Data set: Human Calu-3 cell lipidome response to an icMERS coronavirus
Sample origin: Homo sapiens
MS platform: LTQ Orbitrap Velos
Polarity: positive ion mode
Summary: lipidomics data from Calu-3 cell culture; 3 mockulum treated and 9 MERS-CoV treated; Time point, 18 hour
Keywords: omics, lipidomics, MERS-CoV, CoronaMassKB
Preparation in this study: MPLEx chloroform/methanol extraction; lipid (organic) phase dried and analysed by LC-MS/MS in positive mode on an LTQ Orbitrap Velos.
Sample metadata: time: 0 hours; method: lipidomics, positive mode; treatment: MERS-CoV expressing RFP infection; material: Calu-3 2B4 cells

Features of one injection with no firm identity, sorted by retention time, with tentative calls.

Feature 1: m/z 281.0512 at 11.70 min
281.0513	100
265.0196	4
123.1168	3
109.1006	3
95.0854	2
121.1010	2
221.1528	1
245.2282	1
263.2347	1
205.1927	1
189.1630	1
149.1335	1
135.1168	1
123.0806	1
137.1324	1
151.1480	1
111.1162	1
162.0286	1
Unknown.

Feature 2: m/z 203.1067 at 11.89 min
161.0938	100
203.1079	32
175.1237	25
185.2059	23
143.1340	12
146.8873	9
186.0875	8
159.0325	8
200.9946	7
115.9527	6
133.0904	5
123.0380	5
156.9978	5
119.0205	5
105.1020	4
Composition C13H15O2+; not identified further. This scan alone may not settle the call. Much of the strong signal is not assigned to this ion.

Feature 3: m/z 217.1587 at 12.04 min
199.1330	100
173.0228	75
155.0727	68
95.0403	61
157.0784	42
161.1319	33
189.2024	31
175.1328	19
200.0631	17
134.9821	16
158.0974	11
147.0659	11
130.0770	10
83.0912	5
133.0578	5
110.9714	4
Composition C15H21O+; not identified further. This scan alone may not settle the call. Much of the strong signal is not assigned to this ion.

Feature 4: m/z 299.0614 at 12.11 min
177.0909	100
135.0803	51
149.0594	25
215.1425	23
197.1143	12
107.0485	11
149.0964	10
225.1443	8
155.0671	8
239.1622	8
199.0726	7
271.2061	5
Formula candidates: C13H16ClN2O2S+, score 0.34.

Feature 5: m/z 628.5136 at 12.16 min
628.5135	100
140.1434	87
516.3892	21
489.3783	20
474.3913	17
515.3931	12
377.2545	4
Formula candidates: C36H70NO7+, score 0.85. If C36H70NO7+: main product ions: 516.3892 C28H54NO7+, 515.3931 C29H55O7+, 489.3783 C27H53O7+, 377.2545 C19H37O7+, 140.1434 C9H18N+.

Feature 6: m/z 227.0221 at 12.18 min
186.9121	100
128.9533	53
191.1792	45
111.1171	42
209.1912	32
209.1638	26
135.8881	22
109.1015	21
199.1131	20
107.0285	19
No confident match or formula.

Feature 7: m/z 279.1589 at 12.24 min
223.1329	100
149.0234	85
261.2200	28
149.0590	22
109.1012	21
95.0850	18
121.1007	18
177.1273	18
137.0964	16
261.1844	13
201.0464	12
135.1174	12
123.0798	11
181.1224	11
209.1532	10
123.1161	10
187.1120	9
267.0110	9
C16H23O4+; most likely C16H22O4 as [M+H]+. No structure assigned. Likely class: Benzene and substituted derivatives. Confidence 0.98.
Candidates for C16H22O4 [M+H]+, with the chance of each: Dibutyl phthalate, CCCCOC(=O)c1ccccc1C(=O)OCCCC 0.30; Diisobutyl phthalate, CC(C)COC(=O)c1ccccc1C(=O)OCC(C)C 0.11; Di-tert-butyl phthalate, CC(C)(C)OC(=O)c1ccccc1C(=O)OC(C)(C)C 0.05; di-sec-butyl phthalate, CCC(C)OC(=O)c1ccccc1C(=O)OC(C)CC 0.03; other 0.51
Peak formulas, by exact mass: 95.0850 = C7H11+; 109.1012 = C8H13+; 121.1007 = C9H13+; 123.0798 = C8H11O+; 123.1161 = C9H15+; 135.1174 = C10H15+; 137.0964 = C9H13O+; 149.0234 = C8H5O3+; 149.0590 = C9H9O2+; 177.1273 = C12H17O+; 181.1224 = C11H17O2+ (C5H6O2 lost); 187.1120 = C13H15O+ (C3H8O3 lost); 209.1532 = C13H21O2+ (C3H2O2 lost); 223.1329 = C13H19O3+ (C3H4O lost)

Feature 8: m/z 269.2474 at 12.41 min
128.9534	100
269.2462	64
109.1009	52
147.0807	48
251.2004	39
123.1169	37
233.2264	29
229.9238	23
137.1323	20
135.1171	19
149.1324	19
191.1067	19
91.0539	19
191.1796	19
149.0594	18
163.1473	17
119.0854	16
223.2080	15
C17H33O2+; most likely C17H32O2 as [M+H]+. No structure assigned.

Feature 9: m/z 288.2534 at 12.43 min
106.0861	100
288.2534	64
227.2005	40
Likely Lauryl diethanolamide, CCCCCCCCCCCC(=O)N(CCO)CCO or a close isomer (C16H33NO3, [M+H]+). Likely class: Fatty Acyls. Confidence 0.83.
Candidates for C16H33NO3 [M+H]+, with the chance of each: Lauryl diethanolamide, CCCCCCCCCCCC(=O)N(CCO)CCO 0.43; other 0.57
Peak formulas, by exact mass: 106.0861 = C4H12NO2+; 227.2005 = C14H27O2+ (C2H7NO lost); 288.2534 = C16H34NO3+ precursor

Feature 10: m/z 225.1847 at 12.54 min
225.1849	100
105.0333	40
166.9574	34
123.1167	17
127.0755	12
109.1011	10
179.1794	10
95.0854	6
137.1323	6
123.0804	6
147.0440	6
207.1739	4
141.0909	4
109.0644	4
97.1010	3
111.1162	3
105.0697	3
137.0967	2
C14H25O2+; most likely C14H24O2 as [M+H]+. No structure assigned.

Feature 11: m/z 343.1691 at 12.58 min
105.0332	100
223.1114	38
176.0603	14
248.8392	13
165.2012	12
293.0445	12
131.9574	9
Formula candidates: C24H23O2+, score 0.55. If C24H23O2+: fragment formulas: 223.1114 C16H15O+, 105.0332 C7H5O+.

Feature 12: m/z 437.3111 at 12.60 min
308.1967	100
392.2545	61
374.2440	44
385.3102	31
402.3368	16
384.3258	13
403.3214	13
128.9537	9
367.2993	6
Mass differences fit C2H7N to 392.2545. Formula candidates: C23H41N4O4+, score 0.17.

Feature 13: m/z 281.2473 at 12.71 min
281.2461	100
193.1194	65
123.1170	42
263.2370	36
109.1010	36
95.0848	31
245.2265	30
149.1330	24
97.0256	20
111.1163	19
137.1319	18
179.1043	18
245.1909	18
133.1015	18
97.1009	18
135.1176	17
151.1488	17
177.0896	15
Composition C18H33O2+; not identified further. Confidence 1.00.
Peak formulas, by exact mass: 95.0848 = C7H11+; 97.1009 = C7H13+; 109.1010 = C8H13+; 111.1163 = C8H15+; 123.1170 = C9H15+; 133.1015 = C10H13+; 135.1176 = C10H15+; 137.1319 = C10H17+; 149.1330 = C11H17+; 151.1488 = C11H19+; 245.2265 = C18H29+ (2 H2O lost); 263.2370 = C18H31O+ (H2O lost); 281.2461 = C18H33O2+ precursor

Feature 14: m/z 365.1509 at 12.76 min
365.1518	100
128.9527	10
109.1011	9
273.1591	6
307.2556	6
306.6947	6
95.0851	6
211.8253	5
Tentative composition C24H22NaO2+. Another ion of the same compound would help confirm this.

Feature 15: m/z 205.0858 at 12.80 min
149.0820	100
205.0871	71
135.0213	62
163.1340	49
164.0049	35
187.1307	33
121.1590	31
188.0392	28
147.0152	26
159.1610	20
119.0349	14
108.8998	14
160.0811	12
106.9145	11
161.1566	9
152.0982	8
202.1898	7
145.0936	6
Tentative composition C12H13O3+. May be an in-source fragment. Much of the strong signal is not assigned to this ion.

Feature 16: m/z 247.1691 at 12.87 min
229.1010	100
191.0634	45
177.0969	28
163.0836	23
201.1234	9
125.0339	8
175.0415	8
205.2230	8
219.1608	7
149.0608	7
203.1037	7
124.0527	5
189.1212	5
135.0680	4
Composition C16H23O2+; not identified further. This scan alone may not settle the call. Much of the strong signal is not assigned to this ion.

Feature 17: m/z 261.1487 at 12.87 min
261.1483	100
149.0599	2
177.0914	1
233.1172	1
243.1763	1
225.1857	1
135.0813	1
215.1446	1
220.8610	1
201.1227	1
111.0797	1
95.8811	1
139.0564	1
Tentative composition C16H21O3+. Confidence 0.75.
Peak formulas, by exact mass: 111.0797 = C7H11O+; 135.0813 = C9H11O+; 149.0599 = C9H9O2+; 177.0914 = C11H13O2+ (C5H8O lost); 233.1172 = C14H17O3+ (C2H4 lost); 261.1483 = C16H21O3+ precursor

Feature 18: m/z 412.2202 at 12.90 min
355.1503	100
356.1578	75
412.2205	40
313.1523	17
Mass differences fit C4H8 to 356.1578. Formula candidates: C18H35KN3O5+, score 0.10.

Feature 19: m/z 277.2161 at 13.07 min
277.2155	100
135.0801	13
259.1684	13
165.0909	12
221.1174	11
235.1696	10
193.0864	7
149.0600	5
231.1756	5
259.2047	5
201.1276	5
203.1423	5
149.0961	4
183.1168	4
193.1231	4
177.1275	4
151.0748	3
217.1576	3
C18H29O2+; most likely C18H28O2 as [M+H]+. No structure assigned. Confidence 0.80.
Peak formulas, by exact mass: 135.0801 = C9H11O+; 149.0600 = C9H9O2+; 149.0961 = C10H13O+; 151.0748 = C9H11O2+; 165.0909 = C10H13O2+; 177.1275 = C12H17O+; 193.1231 = C12H17O2+ (C6H12 lost); 203.1423 = C14H19O+ (C4H10O lost); 217.1576 = C15H21O+ (C3H8O lost); 235.1696 = C15H23O2+ (C3H6 lost); 259.2047 = C18H27O+ (H2O lost); 277.2155 = C18H29O2+ precursor

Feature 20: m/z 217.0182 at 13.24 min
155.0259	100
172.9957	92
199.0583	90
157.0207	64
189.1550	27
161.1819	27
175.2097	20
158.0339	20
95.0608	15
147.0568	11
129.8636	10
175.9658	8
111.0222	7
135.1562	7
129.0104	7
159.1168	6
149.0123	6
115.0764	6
No annotation.

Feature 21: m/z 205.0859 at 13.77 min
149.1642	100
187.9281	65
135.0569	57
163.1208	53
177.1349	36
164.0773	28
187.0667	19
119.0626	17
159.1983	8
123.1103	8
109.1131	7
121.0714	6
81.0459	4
Composition C12H13O3+; not identified further. This scan alone may not settle the call. Much of the strong signal is not assigned to this ion.

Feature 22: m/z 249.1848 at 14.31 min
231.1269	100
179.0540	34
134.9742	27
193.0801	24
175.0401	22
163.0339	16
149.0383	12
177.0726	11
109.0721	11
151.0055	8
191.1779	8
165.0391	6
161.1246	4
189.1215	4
Composition C16H25O2+; not identified further. This scan alone may not settle the call. Much of the strong signal is not assigned to this ion.

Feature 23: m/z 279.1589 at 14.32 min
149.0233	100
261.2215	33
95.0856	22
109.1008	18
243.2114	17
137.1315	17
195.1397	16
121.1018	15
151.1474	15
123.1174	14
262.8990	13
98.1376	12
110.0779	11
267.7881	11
C16H23O4+; most likely C16H22O4 as [M+H]+. No structure assigned. Likely class: Benzene and substituted derivatives. This scan alone may not settle the call. Confidence 0.92.
Candidates for C16H22O4 [M+H]+, with the chance of each: Dibutyl phthalate, CCCCOC(=O)c1ccccc1C(=O)OCCCC 0.18; Diisobutyl phthalate, CC(C)COC(=O)c1ccccc1C(=O)OCC(C)C 0.10; MEHP, CCCCC(CC)COC(=O)c1ccccc1C(=O)O 0.05; Octyl hydrogen phthalate, CCCCCCCCOC(=O)c1ccccc1C(=O)O 0.04; other 0.63
Peak formulas, by exact mass: 95.0856 = C7H11+; 109.1008 = C8H13+; 121.1018 = C9H13+; 123.1174 = C9H15+; 137.1315 = C10H17+; 149.0233 = C8H5O3+; 151.1474 = C11H19+

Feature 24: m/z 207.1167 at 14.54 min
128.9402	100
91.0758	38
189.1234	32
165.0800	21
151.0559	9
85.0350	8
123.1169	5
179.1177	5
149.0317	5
Small ions: 91.0758 C4H11O2+.

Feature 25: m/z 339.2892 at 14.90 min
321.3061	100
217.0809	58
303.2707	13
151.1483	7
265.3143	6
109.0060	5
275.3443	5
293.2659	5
Composition C21H39O3+; not identified further. This scan alone may not settle the call. Much of the strong signal is not assigned to this ion.
